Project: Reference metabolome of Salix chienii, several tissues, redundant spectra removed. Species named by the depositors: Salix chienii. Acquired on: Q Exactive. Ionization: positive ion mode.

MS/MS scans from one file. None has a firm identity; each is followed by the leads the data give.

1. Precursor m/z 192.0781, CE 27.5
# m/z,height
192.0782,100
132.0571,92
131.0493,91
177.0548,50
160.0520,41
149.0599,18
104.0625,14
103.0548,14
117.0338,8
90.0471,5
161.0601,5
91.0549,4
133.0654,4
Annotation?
Precursor loses CH4O to 160.0520, C2H4O2 to 132.0571. Low-mass fragments fit 103.0548 C8H7+. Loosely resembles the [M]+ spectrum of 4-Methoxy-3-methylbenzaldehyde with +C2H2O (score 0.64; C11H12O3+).

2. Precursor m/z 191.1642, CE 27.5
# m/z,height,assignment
59.0500,100,C3H7O+ loss of C7H16O2
57.0708,24,C4H9+ loss of C6H14O3
131.0856,23,
133.1013,22,
135.0806,22,
173.1328,20,
107.0860,18,C8H11+ loss of C2H12O3
109.0652,18,
109.1016,18,C8H13+ loss of C2H10O3
105.0704,16,
121.1016,14,C9H13+ loss of CH10O3
145.1013,13,
93.0705,12,C7H9+ loss of C3H14O3
103.0547,11,
135.1170,11,
91.0549,10,
119.0859,10,
95.0861,9,C7H11+ loss of C3H12O3
131.0493,9,
163.0755,9,
81.0706,9,C6H9+ loss of C4H14O3
79.0549,9,C6H7+ loss of C4H16O3
Which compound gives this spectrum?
Ion C10H23O3+, likely [M+H]+ of C10H22O3; structure open.
Candidates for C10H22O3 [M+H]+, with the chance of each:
3-(hydroxymethyl)nonane-1,9-diol, OCCCCCCC(CO)CCO: 0.13
1-(1-butoxypropan-2-yloxy)propan-2-ol, CCCCOCC(C)OCC(C)O: 0.13
other: 0.74

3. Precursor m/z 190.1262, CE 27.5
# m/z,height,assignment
190.1261,100,C9H20NOS+ (precursor)
134.0636,36,C5H12NOS+ loss of C4H8
78.0016,27,CH4NOS+ loss of C8H16
57.0708,17,C4H9+ loss of C5H11NOS
86.0972,8,C5H12N+ loss of C4H8OS
147.0441,5,
175.0390,3,
148.0792,2,C6H14NOS+ loss of C3H6
149.0237,2,
56.9657,2,
59.9911,2,CH2NS+ loss of C8H18O
130.0651,2,
144.0806,2,
131.0494,2,
185.0123,2,
146.0412,1,
What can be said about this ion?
Ion C9H20NOS+, likely [M+H]+ of C9H19NOS; structure open.

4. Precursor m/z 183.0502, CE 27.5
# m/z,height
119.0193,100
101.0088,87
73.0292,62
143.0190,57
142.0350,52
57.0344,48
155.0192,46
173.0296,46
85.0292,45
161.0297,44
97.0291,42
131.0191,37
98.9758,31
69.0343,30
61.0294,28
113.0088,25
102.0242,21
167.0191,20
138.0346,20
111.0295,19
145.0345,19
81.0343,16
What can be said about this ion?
Precursor loses C2H4 to 155.0192. Low-mass fragments fit 85.0292 C4H5O2+, 73.0292 C3H5O2+, 69.0343 C4H5O+.

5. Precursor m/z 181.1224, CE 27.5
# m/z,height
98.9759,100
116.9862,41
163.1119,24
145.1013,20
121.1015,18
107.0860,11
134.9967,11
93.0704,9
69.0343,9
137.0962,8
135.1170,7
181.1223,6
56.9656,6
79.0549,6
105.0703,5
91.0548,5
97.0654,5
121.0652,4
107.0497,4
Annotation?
Ion C11H17O2+, likely [M+H]+ of C11H16O2; structure open. Much of the strong signal is not assigned to this ion.

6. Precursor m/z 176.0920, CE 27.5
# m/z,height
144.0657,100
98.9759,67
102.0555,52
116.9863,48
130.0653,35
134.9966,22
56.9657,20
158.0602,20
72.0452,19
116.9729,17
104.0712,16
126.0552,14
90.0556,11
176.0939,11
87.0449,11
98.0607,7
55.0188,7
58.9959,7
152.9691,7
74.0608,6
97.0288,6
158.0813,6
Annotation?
Ion C7H14NO4+, likely [M+H]+ of C7H13NO4; structure open.

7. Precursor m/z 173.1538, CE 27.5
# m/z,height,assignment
71.0863,100,C5H11+ loss of C5H10O2
99.0809,66,C6H11O+ loss of C4H10O
131.0857,24,
111.0444,18,
145.1013,15,
55.0551,14,C4H7+ loss of C6H14O2
158.1092,12,
69.0707,12,C5H9+ loss of C5H12O2
155.0706,11,
83.0498,11,C5H7O+ loss of C5H14O
101.0602,9,C5H9O2+ loss of C5H12
81.0706,9,C6H9+ loss of C4H12O2
143.0857,9,
129.1273,6,C8H17O+ loss of C2H4O
91.0547,5,
117.0701,5,
105.0702,5,
67.0550,5,C5H7+ loss of C5H14O2
119.0863,5,
59.0499,4,C3H7O+ loss of C7H14O
155.1430,4,C10H19O+ loss of H2O
113.0599,4,
Identity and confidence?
Ion C10H21O2+, likely [M+H]+ of C10H20O2; structure open.

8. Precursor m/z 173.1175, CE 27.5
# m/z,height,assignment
131.0858,100,
67.0551,73,C5H7+ loss of C4H10O3
109.1016,58,C8H13+ loss of CH2O2 + H2O
55.0551,24,C4H7+ loss of C5H10O3
111.0445,22,C6H7O2+ loss of C3H10O
155.0704,17,
83.0499,16,C5H7O+ loss of C4H10O2
145.1012,15,
91.0549,14,C7H7+ loss of C2H10O3
101.0601,13,C5H9O2+ loss of C4H8O
81.0707,12,C6H9+ loss of C3H8O3
117.0700,12,
56.9657,8,
149.9406,8,
158.1096,8,
105.0706,8,C8H9+ loss of CH8O3
119.0860,7,C9H11+ loss of 3 H2O
59.0502,7,C3H7O+ loss of C6H10O2
95.0860,7,C7H11+ loss of C2H6O3
129.0548,7,C6H9O3+ loss of C3H8
90.9038,7,
129.0699,6,
Best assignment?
Ion C9H17O3+, likely [M+H]+ of C9H16O3; structure open.
